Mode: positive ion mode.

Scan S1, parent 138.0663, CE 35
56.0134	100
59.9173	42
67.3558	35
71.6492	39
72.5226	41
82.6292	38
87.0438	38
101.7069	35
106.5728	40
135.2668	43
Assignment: The ion is C6H8N3O+. Much of the strong signal is not assigned to this ion. Elutes at 1360 s.

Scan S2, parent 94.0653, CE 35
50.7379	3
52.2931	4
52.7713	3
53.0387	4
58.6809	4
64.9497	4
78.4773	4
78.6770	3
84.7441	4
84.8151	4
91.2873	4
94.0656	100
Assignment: The ion is C6H8N+. This scan alone may not settle the call. Elutes at 1365 s.

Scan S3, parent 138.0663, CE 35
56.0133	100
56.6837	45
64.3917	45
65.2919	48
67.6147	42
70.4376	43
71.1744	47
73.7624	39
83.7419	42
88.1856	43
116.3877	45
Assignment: The ion is C6H8N3O+. This scan alone may not settle the call. Much of the strong signal is not assigned to this ion. Elutes at 1349 s.

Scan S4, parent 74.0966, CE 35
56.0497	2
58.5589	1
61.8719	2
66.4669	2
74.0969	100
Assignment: Ion formula probably C4H12N+. This scan alone may not settle the call. Elutes at 1357 s.

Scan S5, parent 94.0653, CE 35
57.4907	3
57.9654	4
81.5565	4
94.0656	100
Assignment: The ion is C6H8N+. This scan alone may not settle the call. Elutes at 1359 s.

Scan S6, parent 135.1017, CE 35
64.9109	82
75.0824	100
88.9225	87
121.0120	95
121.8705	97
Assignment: Ion formula probably C6H15O3+. Much of the strong signal is not assigned to this ion. Elutes at 1364 s.

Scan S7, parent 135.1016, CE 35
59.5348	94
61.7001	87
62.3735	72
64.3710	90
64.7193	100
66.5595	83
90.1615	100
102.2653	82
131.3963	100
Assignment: The ion is C6H15O3+. This scan alone may not settle the call. Much of the strong signal is not assigned to this ion. Elutes at 1348 s.

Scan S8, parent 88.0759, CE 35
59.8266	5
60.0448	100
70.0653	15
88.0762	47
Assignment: C4H10NO+; most likely C4H9NO as [M+H]+. No structure assigned. Estimated probability 0.78. Elutes at 1364 s.
Chance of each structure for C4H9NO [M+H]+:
0.27 N-ethylacetamide, CCNC(C)=O
0.08 Butyramide, CCCC(N)=O
0.65 other
Peaks:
60.0448 C2H6NO+ (loss of C2H4)
70.0653 C4H8N+ (loss of H2O)
88.0762 precursor

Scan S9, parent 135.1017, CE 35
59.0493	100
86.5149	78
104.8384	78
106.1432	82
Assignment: The ion is C6H15O3+. This scan alone may not settle the call. Much of the strong signal is not assigned to this ion. Elutes at 1359 s.

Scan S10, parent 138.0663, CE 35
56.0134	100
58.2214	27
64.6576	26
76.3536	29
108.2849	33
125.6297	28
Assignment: The ion is C6H8N3O+. This scan alone may not settle the call. Much of the strong signal is not assigned to this ion. Elutes at 1366 s.

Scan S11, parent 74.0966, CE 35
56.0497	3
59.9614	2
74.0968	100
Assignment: Ion formula probably C4H12N+. This scan alone may not settle the call. Elutes at 1362 s.

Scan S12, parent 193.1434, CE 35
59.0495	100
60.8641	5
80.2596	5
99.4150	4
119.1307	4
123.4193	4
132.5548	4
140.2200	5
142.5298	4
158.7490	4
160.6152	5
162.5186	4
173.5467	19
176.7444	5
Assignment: The ion is C9H21O4+. This scan alone may not settle the call. Estimated probability 0.96. Elutes at 1362 s.
Chance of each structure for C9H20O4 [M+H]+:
0.30 2-[2-(2-hydroxypropoxy)propoxy]propan-1-ol, CC(O)COC(C)COC(C)CO
0.03 CC(CO)OCCCOCCCO (in silico)
0.67 other
Peaks:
59.0495 C3H7O+

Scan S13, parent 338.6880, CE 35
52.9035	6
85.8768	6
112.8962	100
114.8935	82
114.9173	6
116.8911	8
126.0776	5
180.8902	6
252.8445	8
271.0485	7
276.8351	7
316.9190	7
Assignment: Reads as inorganic or metal-containing ion. This scan alone may not settle the call. Estimated probability 0.78. Elutes at 1350 s.

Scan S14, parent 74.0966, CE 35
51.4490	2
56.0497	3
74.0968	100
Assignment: Ion formula probably C4H12N+. This scan alone may not settle the call. Elutes at 1346 s.

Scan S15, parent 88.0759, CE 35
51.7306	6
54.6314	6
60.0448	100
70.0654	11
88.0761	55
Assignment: C4H10NO+; most likely C4H9NO as [M+H]+. No structure assigned. Estimated probability 0.78. Elutes at 1358 s.
Chance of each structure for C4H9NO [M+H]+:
0.27 N-ethylacetamide, CCNC(C)=O
0.08 Butyramide, CCCC(N)=O
0.65 other
Peaks:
60.0448 C2H6NO+ (loss of C2H4)
70.0654 C4H8N+ (loss of H2O)
88.0761 precursor

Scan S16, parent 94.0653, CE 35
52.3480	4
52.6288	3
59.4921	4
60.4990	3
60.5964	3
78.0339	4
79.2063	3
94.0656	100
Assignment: The ion is C6H8N+. This scan alone may not settle the call. Elutes at 1348 s.

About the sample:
Organism: Vibrio cholerae
Mass spectrometer: Thermo Fusion Orbitrap
Sample: method: hilic pos; strain: N16961 background; material: bacterial cells; genotype: wild type; sample source: Bacterial origin
Dataset: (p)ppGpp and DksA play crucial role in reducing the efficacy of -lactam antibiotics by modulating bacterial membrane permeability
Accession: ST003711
